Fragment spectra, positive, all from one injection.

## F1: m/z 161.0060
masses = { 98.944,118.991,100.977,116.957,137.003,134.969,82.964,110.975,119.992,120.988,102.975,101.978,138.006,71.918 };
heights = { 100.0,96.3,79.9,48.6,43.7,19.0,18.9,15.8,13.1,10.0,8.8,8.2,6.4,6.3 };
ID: Likely inorganic or metal-containing ion. A better scan would help confirm this. It comes off at 562 s.

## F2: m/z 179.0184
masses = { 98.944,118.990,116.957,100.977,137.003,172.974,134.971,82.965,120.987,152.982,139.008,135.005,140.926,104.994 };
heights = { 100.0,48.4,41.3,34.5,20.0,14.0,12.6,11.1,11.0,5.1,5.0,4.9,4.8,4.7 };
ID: Likely inorganic or metal-containing ion. It comes off at 560 s.

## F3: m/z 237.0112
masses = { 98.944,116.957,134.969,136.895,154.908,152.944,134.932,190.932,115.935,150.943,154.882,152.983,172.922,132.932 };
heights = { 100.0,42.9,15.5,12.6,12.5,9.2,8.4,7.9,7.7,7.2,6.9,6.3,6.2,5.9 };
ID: Likely inorganic or metal-containing ion. It comes off at 598 s.

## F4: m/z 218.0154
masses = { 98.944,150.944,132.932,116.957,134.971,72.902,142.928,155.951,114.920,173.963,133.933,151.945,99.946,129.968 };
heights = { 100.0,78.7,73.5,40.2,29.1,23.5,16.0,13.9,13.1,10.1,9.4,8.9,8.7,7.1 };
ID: Likely inorganic or metal-containing ion. It comes off at 468 s.

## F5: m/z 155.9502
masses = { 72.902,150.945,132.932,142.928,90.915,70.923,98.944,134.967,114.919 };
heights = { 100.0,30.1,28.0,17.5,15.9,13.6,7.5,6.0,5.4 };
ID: Likely inorganic or metal-containing ion. It comes off at 426 s.

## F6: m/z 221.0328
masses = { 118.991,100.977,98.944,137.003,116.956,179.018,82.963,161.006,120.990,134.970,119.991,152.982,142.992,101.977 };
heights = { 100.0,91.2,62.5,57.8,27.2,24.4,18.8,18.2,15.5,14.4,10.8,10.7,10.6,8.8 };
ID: Likely inorganic or metal-containing ion. It comes off at 538 s.

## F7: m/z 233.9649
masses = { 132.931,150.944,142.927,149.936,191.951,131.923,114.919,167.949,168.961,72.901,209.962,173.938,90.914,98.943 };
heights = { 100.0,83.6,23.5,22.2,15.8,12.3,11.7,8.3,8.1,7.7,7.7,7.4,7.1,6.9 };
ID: Likely inorganic or metal-containing ion. It comes off at 443 s.

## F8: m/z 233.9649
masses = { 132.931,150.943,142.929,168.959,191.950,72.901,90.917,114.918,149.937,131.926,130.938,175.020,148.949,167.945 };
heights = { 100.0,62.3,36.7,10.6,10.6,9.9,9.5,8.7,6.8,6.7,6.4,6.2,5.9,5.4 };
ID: Likely inorganic or metal-containing ion. It comes off at 504 s.

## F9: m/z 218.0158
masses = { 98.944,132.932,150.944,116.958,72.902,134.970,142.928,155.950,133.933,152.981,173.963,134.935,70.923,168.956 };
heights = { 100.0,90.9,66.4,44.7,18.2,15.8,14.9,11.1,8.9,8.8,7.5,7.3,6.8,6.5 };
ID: Likely inorganic or metal-containing ion. It comes off at 356 s.

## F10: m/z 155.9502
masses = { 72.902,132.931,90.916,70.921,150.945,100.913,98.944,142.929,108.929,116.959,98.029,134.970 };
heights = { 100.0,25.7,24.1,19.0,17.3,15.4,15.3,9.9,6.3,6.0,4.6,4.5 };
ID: Likely inorganic or metal-containing ion. It comes off at 345 s.

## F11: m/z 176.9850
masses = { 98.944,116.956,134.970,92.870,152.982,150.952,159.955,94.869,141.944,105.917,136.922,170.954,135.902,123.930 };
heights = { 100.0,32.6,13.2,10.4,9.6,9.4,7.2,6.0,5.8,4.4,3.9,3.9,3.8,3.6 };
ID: Likely inorganic or metal-containing ion. It comes off at 594 s.

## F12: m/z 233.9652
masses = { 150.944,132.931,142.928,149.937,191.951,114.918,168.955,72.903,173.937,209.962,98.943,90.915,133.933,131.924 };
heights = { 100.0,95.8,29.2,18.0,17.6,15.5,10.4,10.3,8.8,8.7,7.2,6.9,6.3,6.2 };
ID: Likely inorganic or metal-containing ion. It comes off at 323 s.

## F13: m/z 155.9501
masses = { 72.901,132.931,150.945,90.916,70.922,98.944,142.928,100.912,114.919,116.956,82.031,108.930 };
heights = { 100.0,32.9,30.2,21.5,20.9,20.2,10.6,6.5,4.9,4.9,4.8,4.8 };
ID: Likely inorganic or metal-containing ion. It comes off at 312 s.

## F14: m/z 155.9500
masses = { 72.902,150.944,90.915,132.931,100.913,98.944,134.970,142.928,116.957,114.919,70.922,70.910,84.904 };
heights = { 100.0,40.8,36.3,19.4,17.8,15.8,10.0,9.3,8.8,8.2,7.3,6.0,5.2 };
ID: Likely inorganic or metal-containing ion. It comes off at 462 s.

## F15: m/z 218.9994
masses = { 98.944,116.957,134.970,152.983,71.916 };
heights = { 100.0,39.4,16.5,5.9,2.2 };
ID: Likely inorganic or metal-containing ion. It comes off at 588 s.

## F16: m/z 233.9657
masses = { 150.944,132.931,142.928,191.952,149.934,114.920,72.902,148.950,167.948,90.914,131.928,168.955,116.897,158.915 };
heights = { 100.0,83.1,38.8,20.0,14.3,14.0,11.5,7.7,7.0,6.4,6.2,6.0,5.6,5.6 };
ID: Likely inorganic or metal-containing ion. It comes off at 290 s.

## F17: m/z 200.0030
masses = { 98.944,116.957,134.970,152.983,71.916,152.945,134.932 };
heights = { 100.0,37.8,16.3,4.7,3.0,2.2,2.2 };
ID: Likely inorganic or metal-containing ion. It comes off at 586 s.

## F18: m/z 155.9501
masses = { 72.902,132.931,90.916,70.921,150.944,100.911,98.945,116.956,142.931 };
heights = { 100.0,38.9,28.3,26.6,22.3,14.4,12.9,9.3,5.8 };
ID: Likely inorganic or metal-containing ion. It comes off at 387 s.

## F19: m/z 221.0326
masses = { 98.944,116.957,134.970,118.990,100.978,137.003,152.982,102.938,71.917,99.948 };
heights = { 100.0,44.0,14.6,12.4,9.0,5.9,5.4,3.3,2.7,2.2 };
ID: Likely inorganic or metal-containing ion. It comes off at 564 s.

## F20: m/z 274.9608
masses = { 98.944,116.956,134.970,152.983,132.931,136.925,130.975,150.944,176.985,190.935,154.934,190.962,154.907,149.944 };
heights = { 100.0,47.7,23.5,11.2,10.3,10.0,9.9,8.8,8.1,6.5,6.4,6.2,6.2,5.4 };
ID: Likely inorganic or metal-containing ion. It comes off at 590 s.

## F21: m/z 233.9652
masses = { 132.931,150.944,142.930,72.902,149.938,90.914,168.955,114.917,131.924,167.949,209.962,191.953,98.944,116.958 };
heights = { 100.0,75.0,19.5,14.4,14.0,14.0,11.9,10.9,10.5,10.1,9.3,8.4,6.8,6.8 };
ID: Likely inorganic or metal-containing ion. It comes off at 392 s.

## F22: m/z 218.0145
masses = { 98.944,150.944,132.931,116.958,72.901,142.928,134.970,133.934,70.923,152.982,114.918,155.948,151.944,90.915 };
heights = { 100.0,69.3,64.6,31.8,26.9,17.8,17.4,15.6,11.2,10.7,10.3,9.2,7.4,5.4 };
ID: Likely inorganic or metal-containing ion. It comes off at 393 s.

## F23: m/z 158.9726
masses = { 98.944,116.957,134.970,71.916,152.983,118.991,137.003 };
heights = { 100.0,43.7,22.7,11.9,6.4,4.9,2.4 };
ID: Likely inorganic or metal-containing ion. It comes off at 581 s.

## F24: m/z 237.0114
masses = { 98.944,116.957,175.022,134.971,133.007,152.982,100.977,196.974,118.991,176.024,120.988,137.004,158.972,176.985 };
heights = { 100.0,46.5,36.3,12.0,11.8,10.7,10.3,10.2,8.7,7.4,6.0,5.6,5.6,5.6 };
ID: Likely inorganic or metal-containing ion. It comes off at 563 s.

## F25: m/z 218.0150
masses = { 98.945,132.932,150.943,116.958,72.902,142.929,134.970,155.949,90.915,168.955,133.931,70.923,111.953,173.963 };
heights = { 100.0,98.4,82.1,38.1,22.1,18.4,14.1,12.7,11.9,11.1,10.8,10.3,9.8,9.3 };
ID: Likely inorganic or metal-containing ion. It comes off at 292 s.

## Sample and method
Instrument: impact HD
Study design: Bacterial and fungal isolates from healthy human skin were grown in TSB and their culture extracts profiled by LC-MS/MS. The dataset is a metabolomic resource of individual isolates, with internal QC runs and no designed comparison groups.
Run details: run type: pooled QC
Title: Human Skin Microbiome Isolates
